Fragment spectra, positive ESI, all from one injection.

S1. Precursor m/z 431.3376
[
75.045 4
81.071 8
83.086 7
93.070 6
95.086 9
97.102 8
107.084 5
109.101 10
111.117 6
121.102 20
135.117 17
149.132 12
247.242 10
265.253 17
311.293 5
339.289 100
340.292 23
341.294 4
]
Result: Tentatively [2-(2,3-dihydroxypropoxy)-3-hydroxypropyl] octadec-9-enoate, CCCCCCCCC=CCCCCCCCC(=O)OCC(CO)OCC(O)CO or a related isomer (C24H46O6, [M+H]+). Class: Glycerolipids. Confidence 0.52. RT = 8.3 min.
Annotated peaks: 339.289 = C21H39O3+ | 265.253 = C18H33O+ | 149.132 = C11H17+ | 135.117 = C10H15+ | 121.102 = C9H13+ | 111.117 = C8H15+ | 109.101 = C8H13+ | 97.102 = C7H13+ | 95.086 = C7H11+ | 93.070 = C7H9+ | 83.086 = C6H11+ | 81.071 = C6H9+ | 75.045 = C3H7O2+
Structure candidates for C24H46O6 [M+H]+, most likely first: Diglyceryl monooleate, CCCCCCCCC=CCCCCCCCC(=O)OCC(O)COCC(O)CO: 18% | [2-(2,3-dihydroxypropoxy)-3-hydroxypropyl] octadec-9-enoate, CCCCCCCCC=CCCCCCCCC(=O)OCC(CO)OCC(O)CO: 15% | CCCCCCCCC=CCCCCCCCC(=O)OC(CO)COCC(O)CO: 10% | something else: 57%

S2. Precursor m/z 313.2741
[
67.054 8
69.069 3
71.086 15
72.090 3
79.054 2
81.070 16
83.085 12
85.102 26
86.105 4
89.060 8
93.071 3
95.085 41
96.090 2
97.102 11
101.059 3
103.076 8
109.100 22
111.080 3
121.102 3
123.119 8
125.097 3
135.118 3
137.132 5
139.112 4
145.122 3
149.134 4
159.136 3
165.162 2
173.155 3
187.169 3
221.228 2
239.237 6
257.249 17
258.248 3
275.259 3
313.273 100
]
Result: Probably MG 16:0, C19H38O4, as [M+H-H2O]+. Confidence 0.76. RT = 8.5 min.
Annotated peaks: 313.273 = C19H37O3+ (precursor) | 275.259 = C16H35O3+ | 257.249 = C16H33O2+ | 239.237 = C16H31O+ | 221.228 = C16H29+ | 187.169 = C11H23O2+ | 173.155 = C10H21O2+ | 145.122 = C8H17O2+ | 139.112 = C9H15O+ | 125.097 = C8H13O+ | 121.102 = C9H13+ | 111.080 = C7H11O+ | 109.100 = C8H13+ | 103.076 = C5H11O2+ | 97.102 = C7H13+ | 95.085 = C7H11+ | 93.071 = C7H9+ | 85.102 = C6H13+ | 83.085 = C6H11+ | 81.070 = C6H9+ | 79.054 = C6H7+ | 71.086 = C5H11+ | 69.069 = C5H9+ | 67.054 = C5H7+

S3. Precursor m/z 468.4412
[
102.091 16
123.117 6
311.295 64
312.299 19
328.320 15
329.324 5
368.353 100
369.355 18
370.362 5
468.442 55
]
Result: Tentatively CCCCCCCCCCCCCCCCCC(=O)OCCN1C(C)(C)CC(O)CC1(C)C or a related isomer (C29H57NO3, [M+H]+). Class: Fatty Acyls. Confidence 0.63. RT = 8.6 min.
Annotated peaks: 468.442 = C29H58NO3+ (precursor) | 368.353 = C23H46NO2+ | 311.295 = C20H39O2+ | 123.117 = C9H15+ | 102.091 = C5H12NO+
Structure candidates for C29H57NO3 [M+H]+, most likely first: CCCCCCCCCCCCCCCCCC(=O)OCCN1C(C)(C)CC(O)CC1(C)C: 63% | something else: 37%

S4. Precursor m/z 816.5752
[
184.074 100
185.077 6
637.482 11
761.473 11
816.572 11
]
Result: Best ion formula, uncertain: C44H83NO10P+. Class: Glycerophospholipids. Confidence 0.81. RT = 9.3 min.
Annotated peaks: 637.482 = C34H70O8P+ | 184.074 = C5H15NO4P+

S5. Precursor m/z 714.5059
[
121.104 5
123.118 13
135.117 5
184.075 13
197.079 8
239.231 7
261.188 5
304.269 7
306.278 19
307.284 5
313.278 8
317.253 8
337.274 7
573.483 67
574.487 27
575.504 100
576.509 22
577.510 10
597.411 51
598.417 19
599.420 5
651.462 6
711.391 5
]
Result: Ion formula C39H73NO8P+; adduct and structure open. RT = 9.5 min

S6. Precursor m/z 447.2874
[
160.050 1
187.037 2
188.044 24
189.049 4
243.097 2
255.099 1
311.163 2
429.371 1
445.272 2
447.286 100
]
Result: Ion C28H40NaO3+, likely [M+Na]+ of C28H40O3; structure open. Class: Prenol lipids. Confidence 0.80. RT = 9.5 min.
Annotated peaks: 447.286 = C28H40NaO3+ (precursor) | 311.163 = C18H24NaO3+ | 255.099 = C14H16NaO3+ | 188.044 = C9H9NaO3+• | 187.037 = C9H8NaO3+
Structure candidates for C28H40O3 [M+Na]+, most likely first: COC1=CC(=O)C(C)=C(CC=C(C)CCC=C(C)CCC=C(C)CCC=C(C)C)C1=O: 26% | something else: 74%

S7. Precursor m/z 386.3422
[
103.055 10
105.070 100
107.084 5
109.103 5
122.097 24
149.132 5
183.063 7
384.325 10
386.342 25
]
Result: Tentatively the lipid FA 18:1 amide of phenethylamine (C26H43NO, [M+H]+). Confidence 0.64. RT = 9.6 min.
Annotated peaks: 386.342 = C26H44NO+ (precursor) | 149.132 = C11H17+ | 122.097 = C8H12N+ | 105.070 = C8H9+ | 103.055 = C8H7+

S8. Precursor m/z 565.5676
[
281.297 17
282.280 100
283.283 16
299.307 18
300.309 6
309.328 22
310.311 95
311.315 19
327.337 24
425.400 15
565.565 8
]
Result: Tentatively N-[2-(hexadecanoylamino)ethyl]octadecanamide, CCCCCCCCCCCCCCCCCC(=O)NCCNC(=O)CCCCCCCCCCCCCCC or a related isomer (C36H72N2O2, [M+H]+). Class: Fatty Acyls. Confidence 0.52. RT = 9.6 min.
Annotated peaks: 565.565 = C36H73N2O2+ (precursor) | 327.337 = C20H43N2O+ | 310.311 = C20H40NO+ | 309.328 = C20H41N2+ | 299.307 = C18H39N2O+ | 282.280 = C18H36NO+
Structure candidates for C36H72N2O2 [M+H]+, most likely first: N-[2-(hexadecanoylamino)ethyl]octadecanamide, CCCCCCCCCCCCCCCCCC(=O)NCCNC(=O)CCCCCCCCCCCCCCC: 49% | something else: 51%

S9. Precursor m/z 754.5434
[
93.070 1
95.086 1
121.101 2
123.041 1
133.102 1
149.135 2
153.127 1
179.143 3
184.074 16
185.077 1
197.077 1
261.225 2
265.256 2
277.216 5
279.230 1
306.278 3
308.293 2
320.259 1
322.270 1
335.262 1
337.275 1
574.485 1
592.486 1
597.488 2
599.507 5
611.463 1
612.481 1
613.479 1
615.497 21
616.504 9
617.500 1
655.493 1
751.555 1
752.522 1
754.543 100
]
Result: Fragments with one fitting formula: 121.101 C9H13+, 95.086 C7H11+, 93.070 C7H9+. RT = 9.7 min

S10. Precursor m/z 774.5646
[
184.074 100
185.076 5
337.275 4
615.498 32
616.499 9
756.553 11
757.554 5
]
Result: Tentatively the lipid PC 34:2;O (C42H80NO9P, [M+H]+). Confidence 0.80. RT = 9.7 min.
Annotated peaks: 756.553 = C42H79NO8P+ | 615.498 = C39H67O5+ | 337.275 = C21H37O3+ | 184.074 = C5H15NO4P+

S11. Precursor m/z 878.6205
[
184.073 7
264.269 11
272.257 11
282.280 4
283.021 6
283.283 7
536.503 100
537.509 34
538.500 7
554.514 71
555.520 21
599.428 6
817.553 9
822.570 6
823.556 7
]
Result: Best ion formula, uncertain: C46H88NO14+. RT = 9.8 min

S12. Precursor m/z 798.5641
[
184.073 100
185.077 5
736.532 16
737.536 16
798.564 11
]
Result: Ion C44H81NO9P+, likely [M+H]+ of C44H80NO9P; structure open. Class: Glycerophospholipids. Confidence 0.89. RT = 10.0 min.
Annotated peaks: 798.564 = C44H81NO9P+ (precursor) | 737.536 = C42H76NO7P+• | 184.073 = C5H15NO4P+

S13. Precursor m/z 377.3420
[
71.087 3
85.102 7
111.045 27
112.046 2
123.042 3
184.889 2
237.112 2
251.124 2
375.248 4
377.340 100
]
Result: Ion C25H45O2+, likely [M+H]+ of C25H44O2; structure open. This scan alone may not settle the call. Confidence 0.78. RT = 10.1 min.
Annotated peaks: 377.340 = C25H45O2+ (precursor) | 111.045 = C6H7O2+ | 85.102 = C6H13+
Structure candidates for C25H44O2 [M+H]+, most likely first: 4-nonadecoxyphenol, CCCCCCCCCCCCCCCCCCCOc1ccc(O)cc1: 26% | 3-nonadecoxyphenol, CCCCCCCCCCCCCCCCCCCOc1cccc(O)c1: 13% | 5-Nonadecylresorcinol, CCCCCCCCCCCCCCCCCCCc1cc(O)cc(O)c1: 3% | 3-(5-pentyltetradecoxy)phenol, CCCCCCCCCC(CCCCC)CCCCOc1cccc(O)c1: 3% | 2-decoxy-5-nonylphenol, CCCCCCCCCCOc1ccc(CCCCCCCCC)cc1O: 3% | something else: 52%

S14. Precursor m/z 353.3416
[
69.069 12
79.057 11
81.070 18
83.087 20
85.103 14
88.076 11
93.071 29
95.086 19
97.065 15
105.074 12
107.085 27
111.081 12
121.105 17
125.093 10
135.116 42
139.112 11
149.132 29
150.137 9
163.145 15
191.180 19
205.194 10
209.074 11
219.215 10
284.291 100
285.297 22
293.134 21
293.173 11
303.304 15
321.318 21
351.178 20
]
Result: Ion formula C23H45O2+; adduct and structure open. This ion alone may not settle the call. Much of the strong signal is not assigned to this ion. RT = 10.2 min

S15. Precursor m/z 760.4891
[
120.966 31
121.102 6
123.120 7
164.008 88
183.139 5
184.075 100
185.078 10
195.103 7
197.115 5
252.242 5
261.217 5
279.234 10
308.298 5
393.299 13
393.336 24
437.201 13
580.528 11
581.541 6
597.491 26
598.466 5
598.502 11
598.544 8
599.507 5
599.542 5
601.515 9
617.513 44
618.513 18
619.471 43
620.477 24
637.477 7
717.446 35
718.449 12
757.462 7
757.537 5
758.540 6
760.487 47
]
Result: Ion formula C41H72NNaO8P+; adduct and structure open. Confidence 0.98. RT = 10.2 min.
Annotated peaks: 760.487 = C41H72NNaO8P+ (precursor) | 717.446 = C39H67NaO8P+ | 620.477 = C35H68NNaO4P+ | 599.542 = C40H71O3+ | 393.336 = C25H45O3+ | 393.299 = C22H42NaO4+ | 197.115 = C9H18NaO3+ | 195.103 = C11H15O3+ | 183.139 = C11H19O2+ | 164.008 = C2H8NNaO4P+ | 121.102 = C9H13+

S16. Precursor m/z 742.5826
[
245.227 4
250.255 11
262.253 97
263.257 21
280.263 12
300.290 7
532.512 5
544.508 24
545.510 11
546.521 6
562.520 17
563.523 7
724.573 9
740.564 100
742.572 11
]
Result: Ion formula C42H80NO9+; adduct and structure open. Class: Sphingolipids. Confidence 1.00. RT = 10.5 min.
Annotated peaks: 724.573 = C42H78NO8+ | 562.520 = C36H68NO3+ | 544.508 = C36H66NO2+ | 300.290 = C18H38NO2+ | 262.253 = C18H32N+ | 245.227 = C18H29+

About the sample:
Source given for the study: food metagenome
Mass spectrometer: maXis
Preparation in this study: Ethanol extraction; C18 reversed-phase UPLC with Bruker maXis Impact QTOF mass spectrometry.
Run details: extract: ethanol; material: food; method: C18 RP-UPLC, Bruker maXis Impact QTOF
Dataset: ONR - Human Diet - QTOF
